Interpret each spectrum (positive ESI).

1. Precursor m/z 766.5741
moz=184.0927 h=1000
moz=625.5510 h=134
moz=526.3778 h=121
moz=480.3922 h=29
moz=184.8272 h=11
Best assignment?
Composition C44H81NO7P+; not identified further. A better scan would help confirm this. Retention time: 19.7 min.

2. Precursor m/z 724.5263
moz=364.2852 h=1000 label=C22H38NO3+
moz=361.3241 h=284
moz=706.5978 h=126
moz=583.5525 h=25
moz=266.3188 h=21
moz=484.3811 h=16
moz=365.0958 h=12
moz=269.2447 h=12
Annotation?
Tentative composition C41H75NO7P+. A better scan would help confirm this. Estimated probability 0.72. Retention time: 20.4 min.

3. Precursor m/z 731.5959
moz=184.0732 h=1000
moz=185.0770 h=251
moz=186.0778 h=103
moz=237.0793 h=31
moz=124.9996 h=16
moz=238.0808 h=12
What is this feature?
Tentative composition C41H82N2O6P+. The selected precursor is its M+2 isotope peak. Estimated probability 0.51. Retention time: 18.7 min.

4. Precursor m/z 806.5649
moz=623.5012 h=1000
moz=747.4943 h=552 label=C41H73NaO8P+ (C3H9N lost)
moz=146.9819 h=432 label=C2H5NaO4P+
moz=806.5682 h=332 label=precursor
moz=601.5192 h=255 label=C39H69O4+
moz=184.0734 h=55
moz=491.2530 h=26
moz=441.2365 h=10
Identity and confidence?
Likely the lipid PC 36:3 (C44H82NO8P, [M+Na]+). Estimated probability 0.84. Retention time: 19.6 min.

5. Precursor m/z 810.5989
moz=750.5772 h=1000 label=C44H81NO6P+ (C2H4O2 lost)
moz=751.5957 h=485
moz=184.0668 h=317
moz=626.6101 h=174
moz=749.6667 h=81
moz=627.6809 h=76
moz=625.6604 h=27
moz=792.6765 h=21
Which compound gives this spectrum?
Likely the lipid PC 38:4 (C46H84NO8P, [M+H]+). Estimated probability 0.78. Retention time: 21.0 min.

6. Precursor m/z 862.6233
moz=264.2684 h=1000 label=C18H34N+
moz=282.2793 h=129 label=C18H36NO+
moz=520.5092 h=106 label=C34H66NO2+
moz=252.2678 h=86 label=C17H34N+
moz=502.4932 h=40
moz=680.7563 h=38
moz=184.0721 h=36
moz=114.0473 h=35
moz=668.8129 h=34
moz=822.2585 h=32
moz=106.0620 h=32
moz=742.9493 h=32
moz=158.8356 h=31
moz=592.1451 h=30
moz=777.5552 h=29
moz=204.2417 h=28
moz=164.0653 h=28
moz=90.8675 h=27
moz=344.9166 h=26
Which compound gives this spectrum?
Tentatively the lipid Hex2Cer 34:1;O2 (C46H87NO13, [M+H]+). Estimated probability 0.68. Retention time: 18.3 min.

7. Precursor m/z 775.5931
moz=146.9819 h=1000
moz=592.5298 h=640 label=C37H70NO4+
moz=570.5473 h=498 label=C38H70N2O+•
moz=716.5229 h=156 label=C39H75NO8P+ (C3H9N lost)
moz=474.2975 h=65 label=C24H45NO6P+
moz=775.5959 h=57 label=precursor
moz=184.0734 h=45 label=C5H15NO4P+
moz=272.2969 h=27
moz=591.5239 h=25
moz=225.2214 h=24
moz=427.2223 h=19
moz=569.5427 h=16
moz=511.3903 h=16
moz=464.3158 h=15
moz=95.0855 h=13
moz=109.1011 h=11
Best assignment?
Tentative composition C42H84N2O8P+. Likely class: Glycerophospholipids. A better scan would help confirm this. Estimated probability 0.80. Retention time: 19.5 min.

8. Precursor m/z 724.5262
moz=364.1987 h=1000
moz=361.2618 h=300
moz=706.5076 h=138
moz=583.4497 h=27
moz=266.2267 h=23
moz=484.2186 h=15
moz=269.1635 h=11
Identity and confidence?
Tentative composition C41H75NO7P+. A better scan would help confirm this. Retention time: 20.2 min.

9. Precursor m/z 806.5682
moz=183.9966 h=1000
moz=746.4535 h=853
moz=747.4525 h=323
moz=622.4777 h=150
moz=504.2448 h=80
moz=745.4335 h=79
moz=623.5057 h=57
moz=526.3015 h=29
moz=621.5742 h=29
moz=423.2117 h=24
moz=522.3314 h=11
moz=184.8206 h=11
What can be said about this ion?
Composition C46H81NO8P+; not identified further. A better scan would help confirm this. Some main peaks are unassigned, so the spectrum may be mixed. Retention time: 18.0 min.

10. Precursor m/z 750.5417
moz=390.2798 h=1000 label=C27H36NO+
moz=361.2912 h=223
moz=732.5915 h=134
moz=364.2706 h=108
moz=387.2852 h=50
moz=609.5751 h=24
moz=484.3263 h=12
What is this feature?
Tentative composition C43H77NO7P+. Estimated probability 0.79. Retention time: 20.5 min.

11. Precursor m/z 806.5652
moz=623.5009 h=1000
moz=747.4938 h=575 label=C41H73NaO8P+ (C3H9N lost)
moz=146.9818 h=441 label=C2H5NaO4P+
moz=806.5677 h=344 label=precursor
moz=601.5188 h=243 label=C39H69O4+
moz=184.0733 h=148
moz=491.2521 h=18
moz=385.2746 h=18
Best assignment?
Likely the lipid PC 36:3 (C44H82NO8P, [M+Na]+). Estimated probability 0.84. Retention time: 19.8 min.

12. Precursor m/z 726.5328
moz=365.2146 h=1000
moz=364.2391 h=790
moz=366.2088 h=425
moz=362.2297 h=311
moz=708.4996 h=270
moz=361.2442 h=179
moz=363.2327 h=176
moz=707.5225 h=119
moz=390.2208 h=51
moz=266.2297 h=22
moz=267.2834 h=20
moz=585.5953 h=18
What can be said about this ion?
Tentative composition C41H75NO7P+. The selected precursor is its M+2 isotope peak. Retention time: 20.3 min.

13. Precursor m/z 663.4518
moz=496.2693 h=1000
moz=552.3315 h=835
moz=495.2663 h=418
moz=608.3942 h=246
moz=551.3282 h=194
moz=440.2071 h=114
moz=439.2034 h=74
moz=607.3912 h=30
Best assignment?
Likely Tris(2,4-di-tert-butylphenyl)phosphate, CC(C)(C)c1ccc(OP(=O)(Oc2ccc(C(C)(C)C)cc2C(C)(C)C)Oc2ccc(C(C)(C)C)cc2C(C)(C)C)c(C(C)(C)C)c1 (C42H63O4P, [M+H]+). Retention time: 21.2 min.

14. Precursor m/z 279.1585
moz=149.0232 h=1000 label=C8H5O3+
moz=262.1800 h=20
moz=144.0088 h=20
moz=163.9420 h=17
Annotation?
Likely formula C16H22O4 ([M+H]+, ion C16H23O4+). Estimated probability 0.77. Retention time: 17.9 min.
Candidates for C16H22O4 [M+H]+, with the chance of each: Dibutyl phthalate, CCCCOC(=O)c1ccccc1C(=O)OCCCC: 0.29 | Diisobutyl phthalate, CC(C)COC(=O)c1ccccc1C(=O)OCC(C)C: 0.07 | Octyl hydrogen phthalate, CCCCCCCCOC(=O)c1ccccc1C(=O)O: 0.06 | other: 0.58

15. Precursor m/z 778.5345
moz=595.4700 h=1000
moz=146.9819 h=714 label=C2H5NaO4P+
moz=573.4880 h=308 label=C37H65O4+
moz=719.4636 h=164 label=C39H69NaO8P+ (C3H9N lost)
moz=184.0734 h=97
moz=463.2222 h=58 label=C23H37NaO6P+
moz=778.5356 h=44 label=precursor
moz=313.2740 h=42 label=C19H37O3+
moz=441.2379 h=26
moz=163.1484 h=19
moz=720.4578 h=18
moz=95.0854 h=14
moz=500.3139 h=13
moz=121.1014 h=11
moz=93.0696 h=11
moz=239.2367 h=11
moz=109.1009 h=10
What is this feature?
Tentative composition C42H78NNaO8P+. Likely class: Glycerophospholipids. Estimated probability 0.51. Retention time: 18.1 min.

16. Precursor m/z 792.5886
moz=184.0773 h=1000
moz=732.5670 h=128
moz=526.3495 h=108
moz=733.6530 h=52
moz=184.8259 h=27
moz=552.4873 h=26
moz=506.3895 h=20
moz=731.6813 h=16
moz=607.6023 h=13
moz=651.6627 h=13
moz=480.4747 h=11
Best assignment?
Tentative composition C46H83NO7P+. Retention time: 20.0 min.

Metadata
Sample origin: Homo sapiens
Mass spectrometer: LTQ Velos ETD
Study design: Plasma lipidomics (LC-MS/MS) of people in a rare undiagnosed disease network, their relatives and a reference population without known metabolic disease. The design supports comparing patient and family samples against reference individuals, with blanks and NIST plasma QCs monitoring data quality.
Run details: method: LC-MS/MS lipidomics positive mode; material: blood plasma; clinical group: undiagnosed disease network participant (proband or relative)
Data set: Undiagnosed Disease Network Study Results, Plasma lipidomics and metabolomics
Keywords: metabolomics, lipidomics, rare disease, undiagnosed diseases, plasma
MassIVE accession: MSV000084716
